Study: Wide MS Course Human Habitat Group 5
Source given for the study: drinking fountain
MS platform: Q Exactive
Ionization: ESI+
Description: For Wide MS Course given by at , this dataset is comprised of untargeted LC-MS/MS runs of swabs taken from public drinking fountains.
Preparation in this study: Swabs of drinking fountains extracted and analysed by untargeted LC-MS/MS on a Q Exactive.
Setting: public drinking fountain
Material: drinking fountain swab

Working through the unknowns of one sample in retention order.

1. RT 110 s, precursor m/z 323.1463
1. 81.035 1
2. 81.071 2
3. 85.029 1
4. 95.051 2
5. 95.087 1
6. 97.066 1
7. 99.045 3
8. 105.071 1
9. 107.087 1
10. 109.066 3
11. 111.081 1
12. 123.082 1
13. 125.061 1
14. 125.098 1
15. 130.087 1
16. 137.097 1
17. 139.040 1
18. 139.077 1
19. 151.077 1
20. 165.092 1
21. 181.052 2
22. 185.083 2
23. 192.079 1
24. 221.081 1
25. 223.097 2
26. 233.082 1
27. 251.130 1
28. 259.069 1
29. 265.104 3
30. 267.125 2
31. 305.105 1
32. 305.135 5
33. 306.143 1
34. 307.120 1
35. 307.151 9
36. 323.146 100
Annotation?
Best ion formula, uncertain: C15H24NaO6+.

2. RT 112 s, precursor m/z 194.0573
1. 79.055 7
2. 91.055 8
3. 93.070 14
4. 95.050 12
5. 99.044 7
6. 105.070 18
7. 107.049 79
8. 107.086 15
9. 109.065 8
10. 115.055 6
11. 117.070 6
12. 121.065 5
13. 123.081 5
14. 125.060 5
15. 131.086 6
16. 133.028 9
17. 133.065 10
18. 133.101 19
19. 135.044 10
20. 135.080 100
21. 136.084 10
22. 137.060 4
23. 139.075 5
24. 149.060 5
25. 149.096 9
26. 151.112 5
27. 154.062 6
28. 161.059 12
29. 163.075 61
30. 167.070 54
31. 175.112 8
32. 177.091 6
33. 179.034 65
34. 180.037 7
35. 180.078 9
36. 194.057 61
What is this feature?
Fragments with one fitting formula: 117.070 C9H9+, 115.055 C9H7+, 99.044 C5H7O2+, 95.050 C6H7O+, 91.055 C7H7+, 79.055 C6H7+.

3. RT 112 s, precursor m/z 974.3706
1. 85.029 2
2. 87.045 4
3. 97.029 5 C5H5O2+
4. 115.039 8 C5H7O3+
5. 133.049 6 C5H9O4+
6. 153.054 9 C8H9O3+
7. 167.070 4 C9H11O3+
8. 170.057 3
9. 185.081 100 C9H13O4+
10. 186.084 10
11. 194.057 6
12. 197.081 6 C10H13O4+
13. 209.081 22 C11H13O4+
14. 210.084 2
15. 221.081 2
16. 227.091 14 C11H15O5+
17. 251.091 4 C13H15O5+
18. 263.091 5 C14H15O5+
19. 281.102 16 C14H17O6+
20. 282.105 3
21. 299.112 5 C14H19O7+
22. 311.112 4
23. 317.122 5 C14H21O8+
24. 347.133 4 C15H23O9+
25. 498.149 7 C36H20NO2+
What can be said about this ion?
Best ion formula, uncertain: C40H64NO26+.

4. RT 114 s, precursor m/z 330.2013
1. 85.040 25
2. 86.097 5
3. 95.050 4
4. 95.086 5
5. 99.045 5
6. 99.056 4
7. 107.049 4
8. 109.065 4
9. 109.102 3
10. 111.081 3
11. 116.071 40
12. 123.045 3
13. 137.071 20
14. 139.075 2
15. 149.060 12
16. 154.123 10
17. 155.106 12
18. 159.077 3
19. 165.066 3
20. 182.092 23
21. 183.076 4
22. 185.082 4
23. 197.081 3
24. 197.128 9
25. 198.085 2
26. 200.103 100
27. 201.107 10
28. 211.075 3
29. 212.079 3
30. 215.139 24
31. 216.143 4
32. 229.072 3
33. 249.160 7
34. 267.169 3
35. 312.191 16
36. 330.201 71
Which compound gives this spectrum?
Mass differences fit H2O to 312.191. Candidate ion formulas, none certain: C15H28N3O5+ (96% of fragment height). Top candidate: [M+H]+ of C15H27N3O5. Assuming C15H28N3O5+: main product ions: 312.191 C15H26N3O4+, 249.160 C14H21N2O2+, 215.139 C10H19N2O3+, 200.103 C8H14N3O3+, 197.128 C10H17N2O2+, 185.082 C9H13O4+, 182.092 C8H12N3O2+, 155.106 C9H15O2+, 154.123 C9H16NO+, 149.060 C9H9O2+, 137.071 C7H9N2O+, 116.071 C5H10NO2+, 99.045 C5H7O2+, 95.086 C7H11+, 95.050 C6H7O+, 86.097 C5H12N+, 85.040 C3H5N2O+.

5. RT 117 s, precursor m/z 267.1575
1. 81.070 8 C6H9+ loss of C9H14O4
2. 85.065 8 C5H9O+ loss of C10H14O3
3. 93.070 9 C7H9+ loss of C8H14O4
4. 95.050 12 C6H7O+ loss of C9H16O3
5. 95.086 9 C7H11+ loss of C8H12O4
6. 97.065 9 C6H9O+ loss of C9H14O3
7. 99.044 28 C5H7O2+ loss of C10H16O2
8. 101.060 9 C5H9O2+ loss of C10H14O2
9. 107.086 10 C8H11+ loss of C7H12O4
10. 109.065 15 C7H9O+ loss of C8H14O3
11. 111.082 12
12. 121.101 9
13. 123.081 17
14. 125.060 13 C7H9O2+ loss of C8H14O2
15. 125.096 7
16. 135.082 9
17. 139.075 8 C8H11O2+ loss of C7H12O2
18. 141.091 12 C8H13O2+ loss of C7H10O2
19. 145.103 9
20. 149.096 14
21. 163.112 8 C11H15O+ loss of C4H8O3
22. 167.107 16 C10H15O2+ loss of C5H8O2
23. 171.117 7 C13H15+ loss of C2H8O4
24. 173.099 8
25. 189.127 13 C13H17O+ loss of C2H6O3
26. 191.106 18 C12H15O2+ loss of C3H8O2
27. 207.138 10 C13H19O2+ loss of C2H4O2
28. 209.117 40 C12H17O3+ loss of C3H6O
29. 211.075 9
30. 231.138 13 C15H19O2+ loss of 2 H2O
31. 233.117 7 C14H17O3+ loss of CH6O
32. 249.115 10
33. 249.152 29
34. 250.155 8
35. 251.127 11 C14H19O4+ loss of CH4
36. 267.161 100 precursor
Best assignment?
Ion C15H23O4+, likely [M+H]+ of C15H22O4; structure open.

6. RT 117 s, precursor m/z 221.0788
1. 81.070 10 C6H9+ loss of C4H5NaO4
2. 83.050 10 C5H7O+ loss of C5H7NaO3
3. 85.029 14 C4H5O2+ loss of C6H9NaO2
4. 91.055 14 C7H7+ loss of C3H7NaO4
5. 93.070 14 C7H9+ loss of C3H5NaO4
6. 95.049 21 C6H7O+ loss of C4H7NaO3
7. 95.086 18 C7H11+ loss of C3H3NaO4
8. 97.065 10 C6H9O+ loss of C4H5NaO3
9. 99.044 33 C5H7O2+ loss of C5H7NaO2
10. 105.070 22 C8H9+ loss of C2H5NaO4
11. 107.086 13 C8H11+ loss of C2H3NaO4
12. 109.065 21 C7H9O+ loss of C3H5NaO3
13. 119.086 15 C9H11+ loss of CH3NaO4
14. 121.065 17 C8H9O+ loss of C2H5NaO3
15. 121.101 11
16. 123.080 71
17. 133.101 12
18. 135.080 19
19. 137.060 10 C8H9O2+ loss of C2H5NaO2
20. 137.096 17 C9H13O+ loss of CHNaO3
21. 145.101 16
22. 147.082 12
23. 149.096 13
24. 151.075 12 C9H11O2+ loss of CH3NaO2
25. 161.096 28
26. 163.075 18 C10H11O2+ loss of H3NaO2
27. 163.112 30
28. 165.091 37
29. 175.075 13
30. 175.114 10
31. 177.091 24
32. 179.109 10
33. 203.109 12
34. 205.084 29
35. 205.122 26
36. 221.078 100 precursor
Best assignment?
Ion C10H14NaO4+, likely [M+Na]+ of C10H14O4; structure open.
Structure candidates for C10H14O4 [M+Na]+, most likely first: Guaifenesin, COc1ccccc1OCC(O)CO 8% | Stagonolide d, CC1OC(=O)CCC(O)C=CC2OC12 5% | not listed 87%

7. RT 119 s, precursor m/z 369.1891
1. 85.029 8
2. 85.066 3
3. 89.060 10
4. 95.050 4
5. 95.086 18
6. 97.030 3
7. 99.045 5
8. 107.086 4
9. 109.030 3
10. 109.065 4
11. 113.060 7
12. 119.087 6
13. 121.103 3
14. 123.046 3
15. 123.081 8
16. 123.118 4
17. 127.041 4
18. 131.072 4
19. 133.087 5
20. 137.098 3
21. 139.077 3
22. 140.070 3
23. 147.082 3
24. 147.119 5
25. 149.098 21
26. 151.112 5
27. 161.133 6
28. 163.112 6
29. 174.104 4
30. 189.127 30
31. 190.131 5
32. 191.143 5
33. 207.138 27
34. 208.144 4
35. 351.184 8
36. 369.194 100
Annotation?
Mass differences fit C6H10O5 to 207.138, C6H12O6 to 189.127. Fragments with one fitting formula: 161.133 C12H17+, 107.086 C8H11+, 99.045 C5H7O2+, 95.086 C7H11+, 95.050 C6H7O+, 89.060 C4H9O2+, 85.029 C4H5O2+.

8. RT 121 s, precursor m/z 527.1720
1. 123.045 1
2. 140.068 7
3. 151.040 1
4. 169.049 1 C8H9O4+
5. 181.051 1
6. 185.042 4 C6H10NaO5+
7. 211.075 7 C14H11O2+
8. 212.082 2
9. 220.070 7 C10H13NaO4+•
10. 221.078 5 C10H14NaO4+
11. 227.057 1
12. 251.109 1
13. 253.089 2
14. 267.085 3
15. 267.124 4 C14H19O5+
16. 267.160 2 C15H23O4+
17. 269.140 1 C14H21O5+
18. 275.109 1 C10H20NaO7+
19. 281.135 2 C13H22NaO5+
20. 283.123 1
21. 283.151 11 C13H24NaO5+
22. 284.154 2
23. 311.127 3
24. 312.137 1 C19H20O4+•
25. 329.084 10 C12H18NaO9+ loss of C10H14O4
26. 330.095 1 C14H18O9+•
27. 383.131 5 C16H24NaO9+ loss of C6H8O4
28. 384.143 1 C18H24O9+•
29. 406.177 1
30. 425.151 2
31. 465.173 9 C21H30NaO10+ loss of CH2O3
32. 466.177 3
33. 467.152 6 C20H28NaO11+ loss of C2H4O2
34. 468.164 2 C22H28O11+•
35. 509.169 1
36. 527.173 100 precursor
Identity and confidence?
Ion C22H32NaO13+, likely [M+Na]+ of C22H32O13; structure open.
Structure candidates for C22H32O13 [M+Na]+, most likely first: COc1cc(CC(O)CO)ccc1OC1OC(COC(=O)CC(C)(O)CC(=O)O)C(O)C(O)C1O (in silico) 10% | not listed 90%

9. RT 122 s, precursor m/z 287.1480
1. 95.050 5 C6H7O+ loss of C8H16O5
2. 98.061 5
3. 99.044 6 C5H7O2+ loss of C9H16O4
4. 101.060 7 C5H9O2+ loss of C9H14O4
5. 105.070 3
6. 107.049 29 C7H7O+ loss of C7H16O5
7. 107.086 3
8. 109.065 4
9. 121.101 3
10. 123.044 10 C7H7O2+ loss of C7H16O4
11. 123.081 3
12. 125.060 4
13. 125.096 4
14. 135.044 7 C8H7O2+ loss of C6H16O4
15. 135.080 15
16. 139.039 5 C7H7O3+ loss of C7H16O3
17. 143.107 4
18. 149.096 13
19. 151.075 3
20. 163.039 3
21. 163.075 50
22. 164.079 6
23. 167.070 100 C9H11O3+ loss of C5H12O3
24. 168.074 12
25. 180.081 3
26. 193.086 7 C11H13O3+ loss of C3H10O3
27. 195.102 38 C11H15O3+ loss of C3H8O3
28. 196.105 6
29. 207.138 20 C13H19O2+ loss of CH4O4
30. 211.096 7 C11H15O4+ loss of C3H8O2
31. 213.112 40 C11H17O4+ loss of C3H6O2
32. 214.115 7
33. 225.152 6
34. 235.133 3
35. 252.159 6
36. 253.107 5 C13H17O5+ loss of CH6O
What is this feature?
Ion C14H23O6+, likely [M+H]+ of C14H22O6; structure open.
Structure candidates for C14H22O6 [M+H]+, most likely first: COc1cc(CCCO)cc(OC)c1OC(CO)CO 14% | not listed 86%

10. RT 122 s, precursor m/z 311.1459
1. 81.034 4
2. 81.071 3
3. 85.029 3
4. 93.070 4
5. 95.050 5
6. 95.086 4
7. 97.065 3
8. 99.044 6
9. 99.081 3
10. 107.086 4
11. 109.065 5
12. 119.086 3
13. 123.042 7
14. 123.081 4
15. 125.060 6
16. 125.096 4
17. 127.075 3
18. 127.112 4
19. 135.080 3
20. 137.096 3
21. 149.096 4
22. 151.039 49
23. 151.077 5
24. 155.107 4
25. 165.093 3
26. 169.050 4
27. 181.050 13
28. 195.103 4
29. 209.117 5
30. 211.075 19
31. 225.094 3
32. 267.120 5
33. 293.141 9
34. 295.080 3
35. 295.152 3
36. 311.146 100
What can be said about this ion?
Fragments with one fitting formula: 155.107 C9H15O2+, 137.096 C9H13O+, 119.086 C9H11+, 109.065 C7H9O+, 107.086 C8H11+, 99.081 C6H11O+, 99.044 C5H7O2+, 97.065 C6H9O+, 95.086 C7H11+, 95.050 C6H7O+, 93.070 C7H9+, 85.029 C4H5O2+, 81.071 C6H9+, 81.034 C5H5O+.

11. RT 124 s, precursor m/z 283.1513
1. 93.070 1
2. 95.050 1 C6H7O+ loss of C7H17NaO4
3. 95.086 1
4. 97.065 1
5. 99.044 2 C5H7O2+ loss of C8H17NaO3
6. 101.060 1
7. 109.065 1 C7H9O+ loss of C6H15NaO4
8. 111.081 1
9. 121.029 1
10. 121.102 1
11. 123.081 1
12. 125.060 1 C7H9O2+ loss of C6H15NaO3
13. 127.075 1
14. 135.081 1
15. 139.075 1
16. 145.101 1
17. 149.096 1
18. 153.091 1
19. 161.096 1
20. 165.091 1
21. 167.106 1
22. 168.078 1
23. 183.101 1
24. 187.112 1
25. 189.091 1
26. 193.085 1
27. 196.073 1
28. 205.122 1
29. 207.101 1
30. 209.117 1
31. 211.096 1
32. 225.110 1
33. 247.133 1
34. 265.141 22 C13H22NaO4+ loss of H2O
35. 266.145 4
36. 283.151 100 precursor
Which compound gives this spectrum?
Ion C13H24NaO5+, likely [M+Na]+ of C13H24O5; structure open.

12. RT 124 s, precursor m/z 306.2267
1. 83.050 8 C5H7O+
2. 85.029 8 C4H5O2+
3. 93.070 8 C7H9+
4. 95.050 24 C6H7O+
5. 95.086 7 C7H11+
6. 99.046 27
7. 101.060 30 C5H9O2+
8. 103.039 11 C4H7O3+
9. 107.086 10 C8H11+ loss of C7H21NO5
10. 109.066 16
11. 109.103 10
12. 119.086 9 C9H11+ loss of C6H21NO5
13. 121.065 7 C8H9O+ loss of C7H23NO4
14. 121.101 8
15. 123.081 16
16. 125.096 18
17. 127.039 16 C6H7O3+ loss of C9H25NO2
18. 127.113 7
19. 135.080 9
20. 139.077 7
21. 141.093 7
22. 143.107 17 C8H15O2+ loss of C7H17NO3
23. 149.098 41
24. 153.091 31
25. 161.133 8 C12H17+ loss of C3H15NO5
26. 167.107 12 C10H15O2+ loss of C5H17NO3
27. 181.050 12
28. 189.128 9 C13H17O+ loss of C2H15NO4
29. 207.138 100 C13H19O2+ loss of C2H13NO3
30. 208.142 17
31. 225.148 66 C13H21O3+ loss of C2H11NO2
32. 226.152 13
33. 243.054 8
34. 243.159 54 C13H23O4+ loss of C2H9NO
35. 244.163 11
36. 289.147 12
What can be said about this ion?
Ion C15H32NO5+, likely [M+NH4]+ of C15H28O5; structure open.

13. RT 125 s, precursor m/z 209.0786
1. 81.071 5 C6H9+ loss of C3H5NaO4
2. 85.065 8 C5H9O+ loss of C4H5NaO3
3. 93.070 11 C7H9+ loss of C2H5NaO4
4. 95.050 9 C6H7O+ loss of C3H7NaO3
5. 95.086 9 C7H11+ loss of C2H3NaO4
6. 99.044 18 C5H7O2+ loss of C4H7NaO2
7. 105.070 12 C8H9+ loss of CH5NaO4
8. 107.086 13 C8H11+ loss of CH3NaO4
9. 109.065 13 C7H9O+ loss of C2H5NaO3
10. 109.101 7
11. 111.081 5 C7H11O+ loss of C2H3NaO3
12. 119.086 22
13. 121.065 6 C8H9O+ loss of CH5NaO3
14. 121.101 9
15. 123.081 22
16. 125.060 6 C7H9O2+ loss of C2H5NaO2
17. 125.096 5
18. 131.086 10
19. 133.101 24
20. 135.080 9
21. 149.060 11 C9H9O2+ loss of H5NaO2
22. 149.096 12
23. 149.132 8
24. 150.100 5
25. 151.075 6 C9H11O2+ loss of H3NaO2
26. 151.112 28
27. 153.091 6
28. 167.070 16 C9H11O3+ loss of H3NaO
29. 173.132 12
30. 177.055 10
31. 177.091 5
32. 191.107 5
33. 191.143 8
34. 193.084 7
35. 193.122 6
36. 209.078 100 precursor
Best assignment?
Ion C9H14NaO4+, likely [M+Na]+ of C9H14O4; structure open. This ion alone may not settle the call.

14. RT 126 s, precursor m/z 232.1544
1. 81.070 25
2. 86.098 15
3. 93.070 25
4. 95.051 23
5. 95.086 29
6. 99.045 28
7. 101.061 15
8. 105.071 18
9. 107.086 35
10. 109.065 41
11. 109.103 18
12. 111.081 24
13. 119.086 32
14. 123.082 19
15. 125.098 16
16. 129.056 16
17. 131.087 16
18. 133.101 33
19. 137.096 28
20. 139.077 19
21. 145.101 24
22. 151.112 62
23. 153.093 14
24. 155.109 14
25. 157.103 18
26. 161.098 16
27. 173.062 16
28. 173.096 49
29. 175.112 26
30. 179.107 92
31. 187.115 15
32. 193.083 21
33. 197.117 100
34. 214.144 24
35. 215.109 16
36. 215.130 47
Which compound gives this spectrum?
Ion formula C11H22NO4+; adduct and structure open.

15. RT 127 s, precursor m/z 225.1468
1. 81.070 16 C6H9+ loss of C7H12O3
2. 83.050 14 C5H7O+ loss of C8H14O2
3. 85.065 15 C5H9O+ loss of C8H12O2
4. 93.070 29 C7H9+ loss of C6H12O3
5. 95.050 26 C6H7O+ loss of C7H14O2
6. 95.086 23 C7H11+ loss of C6H10O3
7. 97.065 22 C6H9O+ loss of C7H12O2
8. 97.102 15 C7H13+ loss of C6H8O3
9. 99.044 62 C5H7O2+ loss of C8H14O
10. 105.070 20 C8H9+ loss of C5H12O3
11. 107.086 37 C8H11+ loss of C5H10O3
12. 109.065 36 C7H9O+ loss of C6H12O2
13. 109.101 18 C8H13+ loss of C5H8O3
14. 111.081 25 C7H11O+ loss of C6H10O2
15. 119.086 40 C9H11+ loss of C4H10O3
16. 121.065 22 C8H9O+ loss of C5H12O2
17. 121.101 52
18. 123.081 79
19. 125.096 22
20. 133.101 16
21. 135.080 16
22. 137.096 23 C9H13O+ loss of C4H8O2
23. 139.075 44 C8H11O2+ loss of C5H10O
24. 143.107 18 C8H15O2+ loss of C5H6O
25. 147.117 19 C11H15+ loss of C2H6O3
26. 149.096 62
27. 151.112 13 C10H15O+ loss of C3H6O2
28. 161.132 31 C12H17+ loss of CH2O2 + H2O
29. 165.127 24 C11H17O+ loss of C2H4O2
30. 167.070 100 C9H11O3+ loss of C4H10
31. 167.107 24 C10H15O2+ loss of C3H6O
32. 177.055 26
33. 179.143 18 C12H19O+ loss of CH2O2
34. 189.127 18 C13H17O+ loss of 2 H2O
35. 207.136 48
36. 209.081 13
Annotation?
Ion C13H21O3+, likely [M+H]+ of C13H20O3; structure open.

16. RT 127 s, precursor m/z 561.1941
1. 86.098 1
2. 87.045 1
3. 93.071 1
4. 97.030 1
5. 121.066 1
6. 123.045 1 C7H7O2+
7. 131.050 2 C9H7O+
8. 139.076 1 C8H11O2+
9. 140.069 1
10. 145.051 1
11. 151.040 1
12. 162.069 1
13. 163.077 1
14. 163.113 1
15. 167.072 3
16. 181.051 1
17. 184.099 1
18. 185.044 2 C8H9O5+
19. 202.110 2
20. 264.068 1
21. 281.140 2 C15H21O5+
22. 283.156 1 C15H23O5+
23. 292.077 1
24. 301.169 2
25. 303.088 1 C16H15O6+
26. 305.137 1
27. 307.118 1 C16H19O6+
28. 328.142 1
29. 368.125 1
30. 369.133 1
31. 398.141 2
32. 399.141 16 C20H24NaO7+ loss of C6H10O5
33. 400.144 5
34. 401.164 1 C15H29O12+ loss of C11H5Na
35. 533.175 1
36. 561.194 100 precursor
What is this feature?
Ion C26H34NaO12+, likely [M+Na]+ of C26H34O12; structure open. A better scan would help confirm this.
